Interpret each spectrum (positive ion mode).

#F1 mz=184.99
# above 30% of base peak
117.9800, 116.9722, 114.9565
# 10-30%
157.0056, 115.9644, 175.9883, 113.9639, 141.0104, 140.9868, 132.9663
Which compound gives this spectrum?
Reads as inorganic or metal-containing ion. Eluted at 10.5 min.

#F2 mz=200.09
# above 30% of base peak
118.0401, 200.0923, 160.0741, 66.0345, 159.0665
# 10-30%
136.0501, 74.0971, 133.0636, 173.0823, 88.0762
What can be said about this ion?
Low-mass fragments fit 118.0401 C6H4N3+, 88.0762 C4H10NO+, 74.0971 C4H12N+. No confident formula. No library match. Eluted at 10.6 min.

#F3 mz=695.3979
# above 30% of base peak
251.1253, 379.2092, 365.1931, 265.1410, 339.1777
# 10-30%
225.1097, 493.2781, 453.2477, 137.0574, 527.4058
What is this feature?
No confident formula. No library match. Eluted at 7.8 min.

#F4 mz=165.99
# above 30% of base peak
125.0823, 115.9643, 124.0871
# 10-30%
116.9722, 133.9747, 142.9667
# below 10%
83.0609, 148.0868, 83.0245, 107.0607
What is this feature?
Reads as inorganic or metal-containing ion. A better scan would help confirm this. Eluted at 10.4 min.

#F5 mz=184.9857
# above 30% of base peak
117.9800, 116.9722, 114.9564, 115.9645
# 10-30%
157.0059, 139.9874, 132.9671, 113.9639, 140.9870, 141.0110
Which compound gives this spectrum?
Reads as inorganic or metal-containing ion. Eluted at 10.6 min.

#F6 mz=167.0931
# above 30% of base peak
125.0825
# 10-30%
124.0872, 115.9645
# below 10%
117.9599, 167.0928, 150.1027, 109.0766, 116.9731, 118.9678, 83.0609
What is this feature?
Low-mass fragments fit 125.0825 C5H9N4+, 124.0872 C6H10N3+. No confident formula. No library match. Eluted at 8.2 min.

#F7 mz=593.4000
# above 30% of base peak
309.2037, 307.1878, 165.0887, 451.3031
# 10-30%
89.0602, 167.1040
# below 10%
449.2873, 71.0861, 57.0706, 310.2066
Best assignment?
Low-mass fragments fit 89.0602 C4H9O2+, 71.0861 C5H11+, 57.0706 C4H9+. Commonly read as 89.0602 (polyethylene glycol unit), though other structures fit. No confident formula. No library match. Eluted at 8.0 min.

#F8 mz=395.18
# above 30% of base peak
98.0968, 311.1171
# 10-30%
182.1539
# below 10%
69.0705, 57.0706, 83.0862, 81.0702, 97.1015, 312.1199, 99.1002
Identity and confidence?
Low-mass fragments fit 98.0968 C6H12N+, 83.0862 C6H11+, 69.0705 C5H9+. No confident formula. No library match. Eluted at 9.2 min.

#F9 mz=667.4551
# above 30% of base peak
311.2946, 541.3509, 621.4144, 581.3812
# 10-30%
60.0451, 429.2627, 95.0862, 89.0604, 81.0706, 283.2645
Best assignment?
Low-mass fragments fit 95.0862 C7H11+, 89.0604 C4H9O2+, 81.0706 C6H9+, 60.0451 C2H6NO+. Commonly read as 89.0604 (polyethylene glycol unit), though other structures fit. No confident formula. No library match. Eluted at 8.3 min.

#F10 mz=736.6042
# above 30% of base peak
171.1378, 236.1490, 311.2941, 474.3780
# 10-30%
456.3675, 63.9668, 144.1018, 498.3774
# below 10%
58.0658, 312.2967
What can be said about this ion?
Low-mass fragments fit 144.1018 C7H14NO2+, 58.0658 C3H8N+. No confident formula. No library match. Eluted at 9.4 min.

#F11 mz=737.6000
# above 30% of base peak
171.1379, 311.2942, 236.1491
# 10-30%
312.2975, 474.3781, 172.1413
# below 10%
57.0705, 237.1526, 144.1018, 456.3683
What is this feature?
Low-mass fragments fit 171.1379 C10H19O2+, 144.1018 C7H14NO2+, 57.0705 C4H9+. No confident formula. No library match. Eluted at 9.4 min.

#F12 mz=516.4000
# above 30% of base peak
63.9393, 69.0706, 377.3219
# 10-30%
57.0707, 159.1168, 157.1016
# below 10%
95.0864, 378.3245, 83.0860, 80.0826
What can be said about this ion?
Low-mass fragments fit 159.1168 C12H15+, 157.1016 C12H13+, 83.0860 C6H11+. No confident formula. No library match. Eluted at 8.7 min.

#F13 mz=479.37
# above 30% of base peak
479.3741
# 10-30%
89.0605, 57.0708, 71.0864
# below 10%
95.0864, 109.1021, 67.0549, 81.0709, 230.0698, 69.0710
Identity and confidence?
Low-mass fragments fit 67.0549 C5H7+. No confident formula. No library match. Eluted at 7.9 min.

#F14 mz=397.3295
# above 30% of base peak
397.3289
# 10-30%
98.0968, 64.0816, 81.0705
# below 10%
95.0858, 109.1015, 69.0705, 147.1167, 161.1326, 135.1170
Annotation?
Low-mass fragments fit 161.1326 C12H17+, 147.1167 C11H15+, 135.1170 C10H15+, 109.1015 C8H13+, 98.0968 C6H12N+, 95.0858 C7H11+, 81.0705 C6H9+, 69.0705 C5H9+. No confident formula. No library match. Eluted at 8.3 min.

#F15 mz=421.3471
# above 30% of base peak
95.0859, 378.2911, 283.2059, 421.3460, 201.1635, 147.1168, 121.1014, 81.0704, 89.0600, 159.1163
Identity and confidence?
Low-mass fragments fit 147.1168 C11H15+, 95.0859 C7H11+, 89.0600 C4H9O2+, 81.0704 C6H9+. Commonly read as 89.0600 (polyethylene glycol unit), though other structures fit. No confident formula. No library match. Eluted at 9.4 min.

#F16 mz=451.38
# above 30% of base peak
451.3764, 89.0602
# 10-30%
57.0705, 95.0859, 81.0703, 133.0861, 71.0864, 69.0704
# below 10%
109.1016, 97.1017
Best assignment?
Low-mass fragments fit 133.0861 C6H13O3+, 109.1016 C8H13+, 97.1017 C7H13+, 95.0859 C7H11+, 89.0602 C4H9O2+, 81.0703 C6H9+, 69.0704 C5H9+, 57.0705 C4H9+. Commonly read as 133.0861 (polyethylene glycol unit), 89.0602 (polyethylene glycol unit), though other structures fit. No confident formula. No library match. Eluted at 8.3 min.

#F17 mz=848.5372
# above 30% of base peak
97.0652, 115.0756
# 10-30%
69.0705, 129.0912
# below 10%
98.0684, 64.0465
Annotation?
Low-mass fragments fit 129.0912 C7H13O2+, 115.0756 C6H11O2+, 97.0652 C6H9O+, 69.0705 C5H9+. No confident formula. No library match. Eluted at 7.8 min.

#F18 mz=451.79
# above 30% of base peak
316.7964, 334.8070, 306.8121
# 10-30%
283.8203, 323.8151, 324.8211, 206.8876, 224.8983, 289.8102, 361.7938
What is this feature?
Reads as inorganic or metal-containing ion. Eluted at 10.9 min.

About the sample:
Source: Euphorbiaceae
Instrument: Q-Exactive Plus
Preparation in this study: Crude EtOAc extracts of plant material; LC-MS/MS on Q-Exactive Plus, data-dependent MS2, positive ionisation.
Method: Q-Exactive Plus, ddMS2, positive mode
Extract: ethyl acetate
Material: plant crude extract
Setting: New Caledonia
Study: New Caledonian Euphorbiaceae part2
